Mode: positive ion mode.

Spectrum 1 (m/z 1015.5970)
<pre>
337.250 [83] (C22H34NaO+)
462.266 [552] (C26H38O7+•)
463.273 [142] (C26H39O7+)
464.281 [999] (C26H40O7+•)
465.283 [253]
466.282 [83]
478.256 [110]
480.276 [609] (C26H40O8+•)
481.278 [191]
482.286 [184]
483.289 [49]
498.284 [160]
499.297 [40]
538.280 [42]
</pre>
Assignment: Ion formula probably C54H88NaO16+. This ion alone may not settle the call. (p = 0.71). tR 284 s.

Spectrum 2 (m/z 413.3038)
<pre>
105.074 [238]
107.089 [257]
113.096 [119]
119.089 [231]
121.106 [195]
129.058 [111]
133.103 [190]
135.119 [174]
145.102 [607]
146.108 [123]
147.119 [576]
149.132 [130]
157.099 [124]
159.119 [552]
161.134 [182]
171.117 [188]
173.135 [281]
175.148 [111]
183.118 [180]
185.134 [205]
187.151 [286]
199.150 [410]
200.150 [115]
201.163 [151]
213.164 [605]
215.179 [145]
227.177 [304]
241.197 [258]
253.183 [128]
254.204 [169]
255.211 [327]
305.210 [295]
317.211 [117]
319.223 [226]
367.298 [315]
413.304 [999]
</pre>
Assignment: Ion formula C27H41O3+; adduct and structure open. A better scan would help confirm this. tR 313 s.

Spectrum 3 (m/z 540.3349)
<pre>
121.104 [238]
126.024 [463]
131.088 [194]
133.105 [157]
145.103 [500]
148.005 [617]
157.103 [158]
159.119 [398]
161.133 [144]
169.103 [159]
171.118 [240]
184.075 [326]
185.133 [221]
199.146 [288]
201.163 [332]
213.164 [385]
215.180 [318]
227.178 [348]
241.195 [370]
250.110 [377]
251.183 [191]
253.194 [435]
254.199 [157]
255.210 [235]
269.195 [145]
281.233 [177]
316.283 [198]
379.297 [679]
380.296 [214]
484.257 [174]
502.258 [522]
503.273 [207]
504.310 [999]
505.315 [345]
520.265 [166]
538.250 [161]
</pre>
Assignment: By mass alone: 171.118 C13H15+, 161.133 C12H17+, 145.103 C11H13+. No confident formula. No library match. tR 296 s.

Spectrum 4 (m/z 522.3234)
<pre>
95.089 [266]
109.103 [168] (C8H13+)
119.085 [163] (C9H11+)
121.101 [259] (C9H13+)
133.104 [175] (C7H17S+)
135.119 [208]
145.104 [229]
147.116 [232] (C11H15+)
148.004 [551]
149.132 [404]
159.117 [304] (C12H15+)
161.130 [263]
163.149 [267] (C12H19+)
173.135 [244] (C10H21S+)
175.145 [364]
184.072 [226]
185.131 [240]
187.151 [342] (C11H23S+)
189.166 [291]
199.150 [344] (C15H19+)
201.168 [804] (C12H25S+)
208.062 [155] (C10H10NO4+)
213.163 [269]
215.181 [574] (C16H23+)
227.182 [164] (C17H23+)
246.082 [170] (C10H16NO4S+)
253.193 [213]
254.208 [169]
255.210 [236] (C19H27+)
283.244 [999] (C21H31+)
284.246 [480]
377.280 [178]
486.261 [342]
502.279 [183]
504.306 [229]
522.328 [311] (precursor)
</pre>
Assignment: Ion formula probably C29H48NO5S+. (p = 0.86). tR 308 s.

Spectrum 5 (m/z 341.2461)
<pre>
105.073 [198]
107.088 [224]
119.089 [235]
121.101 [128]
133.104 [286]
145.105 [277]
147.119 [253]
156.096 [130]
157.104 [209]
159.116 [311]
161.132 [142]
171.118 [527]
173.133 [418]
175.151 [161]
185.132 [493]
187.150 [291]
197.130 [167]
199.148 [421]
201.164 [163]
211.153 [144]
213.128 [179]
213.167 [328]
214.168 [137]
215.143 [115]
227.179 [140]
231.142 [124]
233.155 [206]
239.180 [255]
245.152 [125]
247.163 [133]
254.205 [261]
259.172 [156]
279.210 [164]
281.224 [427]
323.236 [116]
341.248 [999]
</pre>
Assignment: Ion formula C23H33O2+; adduct and structure open. A better scan would help confirm this. tR 277 s.

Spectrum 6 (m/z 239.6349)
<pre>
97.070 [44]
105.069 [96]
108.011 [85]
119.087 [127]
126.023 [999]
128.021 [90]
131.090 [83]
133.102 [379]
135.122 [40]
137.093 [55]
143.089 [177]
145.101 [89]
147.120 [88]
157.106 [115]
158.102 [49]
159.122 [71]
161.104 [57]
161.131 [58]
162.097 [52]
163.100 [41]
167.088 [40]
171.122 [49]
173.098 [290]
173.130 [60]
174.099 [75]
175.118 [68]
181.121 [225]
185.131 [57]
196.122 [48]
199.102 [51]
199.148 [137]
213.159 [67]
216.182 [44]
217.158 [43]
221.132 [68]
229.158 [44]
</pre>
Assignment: No confident formula. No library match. tR 286 s.

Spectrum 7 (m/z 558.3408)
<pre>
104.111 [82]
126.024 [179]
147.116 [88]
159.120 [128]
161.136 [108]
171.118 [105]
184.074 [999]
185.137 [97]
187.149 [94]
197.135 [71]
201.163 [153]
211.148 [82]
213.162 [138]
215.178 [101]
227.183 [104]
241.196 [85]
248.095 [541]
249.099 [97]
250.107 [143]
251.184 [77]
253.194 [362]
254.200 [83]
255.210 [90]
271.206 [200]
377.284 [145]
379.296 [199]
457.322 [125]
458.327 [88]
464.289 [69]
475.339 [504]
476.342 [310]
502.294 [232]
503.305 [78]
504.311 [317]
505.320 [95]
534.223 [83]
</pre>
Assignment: Losses from the precursor: 3 H2O to 504.311. By mass alone: 171.118 C13H15+. No confident formula. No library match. tR 285 s.

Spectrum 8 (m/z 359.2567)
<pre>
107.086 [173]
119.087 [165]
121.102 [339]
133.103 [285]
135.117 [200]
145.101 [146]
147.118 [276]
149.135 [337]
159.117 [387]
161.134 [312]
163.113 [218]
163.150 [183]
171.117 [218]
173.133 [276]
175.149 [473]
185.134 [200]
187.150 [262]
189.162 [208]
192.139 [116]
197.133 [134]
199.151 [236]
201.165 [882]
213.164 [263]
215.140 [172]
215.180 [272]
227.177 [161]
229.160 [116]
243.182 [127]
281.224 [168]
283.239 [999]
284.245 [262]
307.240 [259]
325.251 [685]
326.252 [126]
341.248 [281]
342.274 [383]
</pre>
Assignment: Ion formula C23H35O3+; adduct and structure open. A better scan would help confirm this. tR 279 s.

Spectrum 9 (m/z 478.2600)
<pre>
121.104 [175]
126.024 [577]
133.102 [160] (C10H13+)
135.117 [103] (C10H15+)
145.103 [165]
147.117 [198] (C11H15+)
149.137 [156]
159.119 [134]
161.134 [200] (C12H17+)
163.149 [176] (C12H19+)
173.134 [200] (C13H17+)
175.149 [271] (C13H19+)
177.129 [191] (C12H17O+)
185.130 [193]
187.147 [184]
189.128 [147] (C13H17O+)
189.164 [204] (C14H21+)
199.148 [160] (C15H19+)
201.129 [108] (C14H17O+)
201.164 [999] (C15H21+)
208.067 [400]
211.149 [108] (C16H19+)
213.165 [185] (C16H21+)
215.179 [414] (C16H23+)
225.129 [130] (C16H17O+)
225.167 [115] (C14H25S+)
243.209 [102]
283.241 [784]
284.242 [119]
307.246 [148] (C20H35S+ (loss of C6H5NO5))
321.254 [181]
335.235 [314]
336.238 [109]
339.267 [309]
460.251 [111] (C26H38NO4S+ (loss of H2O))
464.280 [349]
</pre>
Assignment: C26H40NO5S+; most likely C26H43NO7S as [M+H-2H2O]+. No structure assigned. (p = 0.72). tR 262 s.
Chance of each structure for C26H43NO7S [M+H-2H2O]+: CC(CC(=O)C(=O)NCCS(=O)(=O)O)C1CCC2C3C(O)CC4CC(O)CCC4(C)C3CCC12C (in silico): 0.13; not listed: 0.87

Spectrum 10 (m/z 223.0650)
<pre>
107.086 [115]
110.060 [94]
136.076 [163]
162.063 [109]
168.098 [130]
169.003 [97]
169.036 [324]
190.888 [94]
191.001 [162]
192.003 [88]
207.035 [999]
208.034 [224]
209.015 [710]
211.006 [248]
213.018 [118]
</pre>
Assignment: Reads as metal adduct ion. (p = 0.67). tR 284 s.

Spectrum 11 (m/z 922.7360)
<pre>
298.273 [60] (C18H36NO2+)
356.291 [58]
363.304 [53] (C27H39+)
381.312 [384]
382.317 [132]
399.325 [728] (C27H43O2+)
400.329 [216]
417.336 [999] (C27H45O3+)
418.336 [269] (C26H44NO3+)
419.340 [69]
435.343 [101]
453.352 [78] (C34H45+)
470.301 [69]
470.382 [383]
471.386 [106]
473.288 [46]
475.337 [75] (C36H43+)
478.262 [57]
480.268 [51]
490.293 [40]
491.300 [71]
492.301 [71] (C27H42NO7+)
</pre>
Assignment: Likely 5beta-cholestane-3alpha,7alpha,12alpha,24,26-pentol, CC(CO)C(O)CCC(C)C1CCC2C3C(O)CC4CC(O)CCC4(C)C3CC(O)C12C or a close isomer (C27H48O5, [2M+NH4]+). Class: Steroids and steroid derivatives. This ion alone may not settle the call. (p = 0.80). tR 305 s.

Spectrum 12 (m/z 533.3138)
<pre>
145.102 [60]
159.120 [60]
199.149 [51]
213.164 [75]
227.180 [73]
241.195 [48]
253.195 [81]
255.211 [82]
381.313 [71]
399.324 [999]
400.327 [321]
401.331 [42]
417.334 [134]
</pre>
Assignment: Ion formula C27H49O8S+; adduct and structure open. Much of the strong signal is not assigned to this ion. tR 286 s.

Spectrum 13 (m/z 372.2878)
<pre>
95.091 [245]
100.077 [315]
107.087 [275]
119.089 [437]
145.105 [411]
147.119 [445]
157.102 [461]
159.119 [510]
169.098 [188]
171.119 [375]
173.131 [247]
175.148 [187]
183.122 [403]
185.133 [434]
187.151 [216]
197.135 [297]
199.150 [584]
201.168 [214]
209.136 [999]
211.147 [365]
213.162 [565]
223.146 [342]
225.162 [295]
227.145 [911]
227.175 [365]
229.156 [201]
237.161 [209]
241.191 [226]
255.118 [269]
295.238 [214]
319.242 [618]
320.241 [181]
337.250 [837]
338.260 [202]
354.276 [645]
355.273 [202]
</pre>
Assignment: Ion formula C24H38NO2+; adduct and structure open. A better scan would help confirm this. Much of the strong signal is not assigned to this ion. tR 276 s.

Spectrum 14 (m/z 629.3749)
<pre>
109.104 [80]
117.073 [80]
119.087 [53] (C9H11+)
129.072 [61]
131.087 [106] (C10H11+)
133.102 [66] (C10H13+)
141.020 [79] (C6H5O4+)
143.086 [68] (C11H11+)
145.105 [168]
147.118 [59] (C11H15+)
157.102 [68] (C12H13+)
159.118 [126] (C12H15+)
161.135 [58]
169.098 [50] (C8H13N2O2+)
171.119 [84] (C13H15+)
173.131 [71]
183.119 [53] (C14H15+)
185.135 [91]
199.151 [81]
201.166 [71]
211.148 [55] (C16H19+)
213.165 [124] (C16H21+)
227.177 [55] (C12H23N2O2+)
241.193 [64] (C13H25N2O2+)
253.194 [121] (C19H25+)
255.211 [120] (C19H27+)
271.207 [71] (C19H27O+)
281.229 [51] (C21H29+)
363.302 [173] (C22H39N2O2+)
364.301 [58] (C26H38N+)
381.314 [999]
382.319 [313]
383.315 [49] (C23H43O4+)
399.324 [433]
400.328 [122]
417.334 [97] (C22H45N2O5+)
</pre>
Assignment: Ion formula probably C35H53N2O8+. A better scan would help confirm this. (p = 0.70). tR 283 s.
Chance of each structure for C35H52N2O8 [M+H]+: CC(CCC(=O)NCC(=O)NC(Cc1ccc(O)cc1)C(=O)O)C1CCC2C3C(O)CC4CC(O)CCC4(C)C3CC(O)C12C: 0.25; CC(CCC(=O)NC(Cc1ccc(O)cc1)C(=O)NCC(=O)O)C1CCC2C3C(O)CC4CC(O)CCC4(C)C3CC(O)C12C (in silico): 0.03; not listed: 0.72

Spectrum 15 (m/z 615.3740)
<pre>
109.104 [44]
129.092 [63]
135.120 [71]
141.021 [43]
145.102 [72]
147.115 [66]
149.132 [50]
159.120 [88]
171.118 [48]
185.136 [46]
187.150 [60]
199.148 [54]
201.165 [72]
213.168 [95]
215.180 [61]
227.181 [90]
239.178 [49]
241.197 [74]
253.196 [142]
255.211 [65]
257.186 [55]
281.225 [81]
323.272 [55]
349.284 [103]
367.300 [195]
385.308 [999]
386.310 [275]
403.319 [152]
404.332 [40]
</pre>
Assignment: C32H55O11+; most likely C32H54O11 as [M+H]+. No structure assigned. tR 272 s.

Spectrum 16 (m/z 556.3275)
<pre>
126.025 [68]
145.103 [116] (C11H13+)
159.118 [146] (C12H15+)
161.135 [71]
183.120 [65] (C11H19S+)
184.074 [267] (C9H12O4+•)
199.150 [96] (C15H19+)
201.165 [66] (C15H21+)
211.148 [76] (C16H19+)
213.165 [154] (C16H21+)
225.164 [113] (C17H21+)
227.179 [89] (C17H23+)
239.179 [100] (C18H23+)
241.194 [72]
248.096 [106] (C10H18NO4S+)
250.110 [73]
251.180 [123] (C19H23+)
253.195 [223] (C19H25+)
267.210 [436] (C20H27+)
268.215 [92]
279.213 [126]
321.258 [121]
349.286 [284]
350.287 [87]
359.268 [87]
377.282 [582]
378.285 [174]
395.293 [94] (C27H39O2+ (loss of C2H11NO5S))
457.329 [155]
475.339 [966]
476.342 [303]
502.298 [999]
503.300 [378]
504.293 [103] (C29H44O5S+•)
520.308 [67] (C29H46NO5S+ (loss of 2 H2O))
554.244 [75]
</pre>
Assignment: C29H50NO7S+; most likely C29H49NO7S as [M+H]+. No structure assigned. Class: Steroids and steroid derivatives. (p = 0.74). tR 289 s.
Chance of each structure for C29H49NO7S [M+H]+: CC(=CCCC(C)C1CCC2C3C(O)CC4CC(O)CCC4(C)C3CC(O)C12C)C(=O)NCCS(=O)(=O)O (in silico): 0.12; not listed: 0.88

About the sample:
Source given for the study: animalia
MS platform: maXis
Preparation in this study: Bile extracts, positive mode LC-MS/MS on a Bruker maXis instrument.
Material: bile
Method: positive mode LC-MS/MS, maXis
Title: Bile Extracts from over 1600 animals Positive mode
